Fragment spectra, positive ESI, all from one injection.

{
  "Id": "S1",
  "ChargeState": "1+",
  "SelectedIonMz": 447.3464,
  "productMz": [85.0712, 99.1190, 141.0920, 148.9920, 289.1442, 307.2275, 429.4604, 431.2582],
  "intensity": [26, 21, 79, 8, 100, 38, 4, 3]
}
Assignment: Tentative composition C28H47O4+. Some main peaks are unassigned, so the spectrum may be mixed. RT 64.2 min.

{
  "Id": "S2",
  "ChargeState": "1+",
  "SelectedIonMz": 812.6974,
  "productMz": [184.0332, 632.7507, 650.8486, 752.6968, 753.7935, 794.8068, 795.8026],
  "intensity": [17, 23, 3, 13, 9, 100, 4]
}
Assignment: The ion is C48H94NO8+. This scan alone may not settle the call. Some main peaks are unassigned, so the spectrum may be mixed. RT 63.4 min.

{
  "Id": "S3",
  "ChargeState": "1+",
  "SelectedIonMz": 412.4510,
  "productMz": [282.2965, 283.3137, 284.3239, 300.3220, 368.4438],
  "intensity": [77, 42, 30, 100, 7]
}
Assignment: The ion is C27H58NO+. This scan alone may not settle the call. Some main peaks are unassigned, so the spectrum may be mixed. RT 66.7 min.

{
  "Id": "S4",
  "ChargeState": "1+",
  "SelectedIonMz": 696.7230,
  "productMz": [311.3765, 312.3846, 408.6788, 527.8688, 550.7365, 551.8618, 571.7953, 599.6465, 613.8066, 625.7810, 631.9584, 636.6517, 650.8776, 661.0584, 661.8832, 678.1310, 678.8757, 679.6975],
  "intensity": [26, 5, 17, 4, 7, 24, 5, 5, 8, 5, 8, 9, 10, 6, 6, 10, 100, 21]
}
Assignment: Reads as inorganic or metal-containing ion. Confidence 0.65. RT 68.0 min.

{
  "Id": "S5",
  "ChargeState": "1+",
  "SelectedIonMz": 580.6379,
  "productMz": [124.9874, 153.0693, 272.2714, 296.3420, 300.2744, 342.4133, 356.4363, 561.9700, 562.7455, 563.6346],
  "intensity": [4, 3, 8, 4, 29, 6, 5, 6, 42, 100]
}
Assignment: Tentative composition C39H82NO+. Confidence 0.57. RT 67.8 min.

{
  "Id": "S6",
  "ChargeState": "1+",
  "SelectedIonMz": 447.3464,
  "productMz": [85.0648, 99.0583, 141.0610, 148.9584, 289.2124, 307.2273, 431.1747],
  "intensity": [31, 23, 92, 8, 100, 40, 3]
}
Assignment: Tentative composition C28H47O4+. Some main peaks are unassigned, so the spectrum may be mixed. RT 66.4 min.

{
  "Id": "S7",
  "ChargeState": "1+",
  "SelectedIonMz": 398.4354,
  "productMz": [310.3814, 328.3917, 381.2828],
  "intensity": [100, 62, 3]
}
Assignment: Tentative composition C26H56NO+. Some main peaks are unassigned, so the spectrum may be mixed. RT 66.2 min.

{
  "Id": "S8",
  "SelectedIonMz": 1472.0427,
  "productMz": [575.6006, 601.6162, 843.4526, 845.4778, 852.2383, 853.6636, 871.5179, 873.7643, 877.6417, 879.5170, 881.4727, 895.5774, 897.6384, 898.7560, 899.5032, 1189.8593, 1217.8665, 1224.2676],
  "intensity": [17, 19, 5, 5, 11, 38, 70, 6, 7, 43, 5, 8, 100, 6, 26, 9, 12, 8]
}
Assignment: Tentative composition C81H150NO17P2+. The selected precursor is its M+1 isotope peak. RT 66.0 min.

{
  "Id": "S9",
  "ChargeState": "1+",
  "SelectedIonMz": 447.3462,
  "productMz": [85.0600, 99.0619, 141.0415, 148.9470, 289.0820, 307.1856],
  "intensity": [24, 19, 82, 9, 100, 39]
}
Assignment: Tentative composition C28H47O4+. This scan alone may not settle the call. Some main peaks are unassigned, so the spectrum may be mixed. RT 65.3 min.

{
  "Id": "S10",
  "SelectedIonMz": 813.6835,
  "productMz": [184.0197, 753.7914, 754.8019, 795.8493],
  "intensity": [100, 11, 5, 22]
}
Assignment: Tentative composition C47H94N2O6P+. This scan alone may not settle the call. RT 67.7 min.

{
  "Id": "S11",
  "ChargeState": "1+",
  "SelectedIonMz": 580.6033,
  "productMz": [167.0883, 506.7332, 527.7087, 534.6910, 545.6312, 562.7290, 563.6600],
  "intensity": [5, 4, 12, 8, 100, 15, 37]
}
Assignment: Tentative composition C38H78NO2+. This scan alone may not settle the call. Some main peaks are unassigned, so the spectrum may be mixed. RT 64.3 min.

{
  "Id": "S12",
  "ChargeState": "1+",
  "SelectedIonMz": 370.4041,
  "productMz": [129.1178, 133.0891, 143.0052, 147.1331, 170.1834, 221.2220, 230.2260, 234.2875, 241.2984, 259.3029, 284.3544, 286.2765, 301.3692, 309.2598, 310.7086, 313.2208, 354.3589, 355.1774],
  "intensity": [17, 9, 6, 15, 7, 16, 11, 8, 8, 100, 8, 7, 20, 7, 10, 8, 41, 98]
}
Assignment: The ion is C24H52NO+. This scan alone may not settle the call. Some main peaks are unassigned, so the spectrum may be mixed. RT 64.4 min.

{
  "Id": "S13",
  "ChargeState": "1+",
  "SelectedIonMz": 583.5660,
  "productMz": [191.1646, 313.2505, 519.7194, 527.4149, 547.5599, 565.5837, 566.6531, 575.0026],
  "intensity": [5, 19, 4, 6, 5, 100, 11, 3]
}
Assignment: Reads as inorganic or metal-containing ion. Confidence 0.80. RT 65.1 min.

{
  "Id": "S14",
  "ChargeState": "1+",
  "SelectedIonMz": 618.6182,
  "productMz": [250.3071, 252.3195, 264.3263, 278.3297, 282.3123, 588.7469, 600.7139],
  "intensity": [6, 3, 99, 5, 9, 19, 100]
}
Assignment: The ion is C41H80NO2+. This scan alone may not settle the call. Some main peaks are unassigned, so the spectrum may be mixed. RT 64.5 min.

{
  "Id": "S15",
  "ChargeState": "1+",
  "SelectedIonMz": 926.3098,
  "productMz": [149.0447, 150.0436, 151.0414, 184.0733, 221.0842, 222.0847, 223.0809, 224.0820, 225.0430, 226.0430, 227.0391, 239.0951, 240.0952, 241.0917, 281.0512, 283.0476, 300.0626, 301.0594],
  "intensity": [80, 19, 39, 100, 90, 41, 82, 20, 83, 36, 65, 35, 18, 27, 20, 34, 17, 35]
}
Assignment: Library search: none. Formula: undetermined. RT 67.4 min.

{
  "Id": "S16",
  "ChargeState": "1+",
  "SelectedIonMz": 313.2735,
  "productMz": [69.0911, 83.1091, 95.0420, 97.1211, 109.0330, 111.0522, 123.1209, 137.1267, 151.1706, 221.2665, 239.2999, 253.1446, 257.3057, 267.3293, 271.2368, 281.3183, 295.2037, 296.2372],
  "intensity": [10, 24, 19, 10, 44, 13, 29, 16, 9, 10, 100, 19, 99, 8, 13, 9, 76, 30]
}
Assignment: The ion is C19H37O3+. This scan alone may not settle the call. Some main peaks are unassigned, so the spectrum may be mixed. RT 65.2 min.

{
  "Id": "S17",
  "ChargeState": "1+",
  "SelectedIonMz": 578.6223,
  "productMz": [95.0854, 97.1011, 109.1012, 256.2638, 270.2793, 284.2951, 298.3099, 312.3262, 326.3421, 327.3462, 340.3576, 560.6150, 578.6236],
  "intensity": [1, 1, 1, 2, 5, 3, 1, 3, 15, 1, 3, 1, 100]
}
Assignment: Tentatively N-octadecylhenicosanamide, CCCCCCCCCCCCCCCCCCCCC(=O)NCCCCCCCCCCCCCCCCCC or a related isomer (C39H79NO, [M+H]+). Likely class: Fatty Acyls. Confidence 0.53. RT 67.6 min.
Assigned peaks: 95.0854: C7H11+; 97.1011: C7H13+; 109.1012: C8H13+; 256.2638: C16H34NO+; 270.2793: C17H36NO+; 284.2951: C18H38NO+; 312.3262: C20H42NO+; 326.3421: C21H44NO+; 340.3576: C22H46NO+; 578.6236: C39H80NO+ (precursor)
Ranked candidates for C39H79NO [M+H]+: 0.24 N-octadecylhenicosanamide, CCCCCCCCCCCCCCCCCCCCC(=O)NCCCCCCCCCCCCCCCCCC; 0.03 CCCCCCCCCCCCCCCCCCCCCC(=O)NCCCCCCCCCCCCCCCCC (in silico); 0.03 CCCCCCCCCCCCCCCCCCCCCCNC(=O)CCCCCCCCCCCCCCCC (in silico); 0.70 not listed

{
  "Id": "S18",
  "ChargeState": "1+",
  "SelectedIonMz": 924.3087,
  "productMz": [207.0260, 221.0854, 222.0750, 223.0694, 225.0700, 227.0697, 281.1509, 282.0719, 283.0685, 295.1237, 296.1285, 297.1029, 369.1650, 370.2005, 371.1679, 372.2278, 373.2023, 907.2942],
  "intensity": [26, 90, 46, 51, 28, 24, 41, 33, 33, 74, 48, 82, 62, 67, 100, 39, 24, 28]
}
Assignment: Reads as siloxane background ion. This scan alone may not settle the call. Confidence 0.93. RT 67.3 min.

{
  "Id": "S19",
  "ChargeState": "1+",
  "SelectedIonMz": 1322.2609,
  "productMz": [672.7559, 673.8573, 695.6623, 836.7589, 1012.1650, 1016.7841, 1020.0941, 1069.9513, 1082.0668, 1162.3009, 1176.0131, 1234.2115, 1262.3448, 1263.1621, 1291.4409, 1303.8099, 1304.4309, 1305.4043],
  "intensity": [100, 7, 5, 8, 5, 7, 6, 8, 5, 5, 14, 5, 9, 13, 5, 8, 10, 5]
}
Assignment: The ion is C84H166N2NaO6+. This ion alone may not settle the call. Some main peaks are unassigned, so the spectrum may be mixed. RT 65.6 min.

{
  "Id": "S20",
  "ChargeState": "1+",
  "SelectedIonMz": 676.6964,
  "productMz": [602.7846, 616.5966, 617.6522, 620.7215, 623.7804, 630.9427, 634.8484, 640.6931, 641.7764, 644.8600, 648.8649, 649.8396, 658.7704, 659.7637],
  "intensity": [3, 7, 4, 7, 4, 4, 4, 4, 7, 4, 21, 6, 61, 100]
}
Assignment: Tentative composition C45H90NO2+. This scan alone may not settle the call. Some main peaks are unassigned, so the spectrum may be mixed. RT 67.8 min.

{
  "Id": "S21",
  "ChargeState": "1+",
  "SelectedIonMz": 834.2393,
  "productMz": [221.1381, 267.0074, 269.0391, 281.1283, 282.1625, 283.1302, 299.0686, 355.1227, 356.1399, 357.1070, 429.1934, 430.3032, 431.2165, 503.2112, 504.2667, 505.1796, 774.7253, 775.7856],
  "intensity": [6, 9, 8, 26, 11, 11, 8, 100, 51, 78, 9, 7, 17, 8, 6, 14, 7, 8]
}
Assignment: Reads as siloxane background ion. This scan alone may not settle the call. Confidence 0.93. RT 65.0 min.

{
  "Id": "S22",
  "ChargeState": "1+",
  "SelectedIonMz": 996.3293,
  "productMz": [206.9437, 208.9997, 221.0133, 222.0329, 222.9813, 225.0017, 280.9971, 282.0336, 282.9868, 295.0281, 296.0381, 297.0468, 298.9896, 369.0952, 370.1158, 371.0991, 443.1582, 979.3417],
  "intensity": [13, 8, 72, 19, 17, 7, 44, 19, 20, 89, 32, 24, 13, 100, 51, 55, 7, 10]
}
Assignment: Reads as siloxane background ion. This scan alone may not settle the call. Confidence 0.93. RT 68.0 min.

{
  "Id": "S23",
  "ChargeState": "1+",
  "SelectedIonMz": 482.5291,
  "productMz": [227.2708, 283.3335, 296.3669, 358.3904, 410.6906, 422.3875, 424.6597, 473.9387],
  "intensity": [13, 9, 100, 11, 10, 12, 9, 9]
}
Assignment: The ion is C32H68NO+. This scan alone may not settle the call. RT 64.0 min.

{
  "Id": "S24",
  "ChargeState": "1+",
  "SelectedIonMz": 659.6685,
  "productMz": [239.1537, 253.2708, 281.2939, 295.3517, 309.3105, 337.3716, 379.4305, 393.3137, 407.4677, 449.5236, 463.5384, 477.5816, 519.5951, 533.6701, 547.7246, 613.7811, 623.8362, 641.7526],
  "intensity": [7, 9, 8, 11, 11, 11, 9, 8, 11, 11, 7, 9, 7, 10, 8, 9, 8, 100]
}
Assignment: Tentative composition C45H87O2+. This ion alone may not settle the call. Some main peaks are unassigned, so the spectrum may be mixed. RT 67.8 min.

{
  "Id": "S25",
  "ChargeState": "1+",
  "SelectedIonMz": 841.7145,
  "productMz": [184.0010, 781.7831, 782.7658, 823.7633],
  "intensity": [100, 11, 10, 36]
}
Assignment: Tentative composition C49H98N2O6P+. Confidence 0.54. RT 67.9 min.
Assigned peaks: 184.0010: C3H7NO6P+

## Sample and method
Source: Homo sapiens
Instrument: LTQ Orbitrap Velos
Preparation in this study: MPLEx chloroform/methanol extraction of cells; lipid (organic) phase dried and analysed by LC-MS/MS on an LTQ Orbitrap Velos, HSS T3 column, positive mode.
Sample metadata: material: primary lung fibroblasts; method: lipidomics LC-MS/MS, positive mode, HSS T3, LTQ Orbitrap Velos; time: 24 h; treatment: mock infection (no virus)
Study: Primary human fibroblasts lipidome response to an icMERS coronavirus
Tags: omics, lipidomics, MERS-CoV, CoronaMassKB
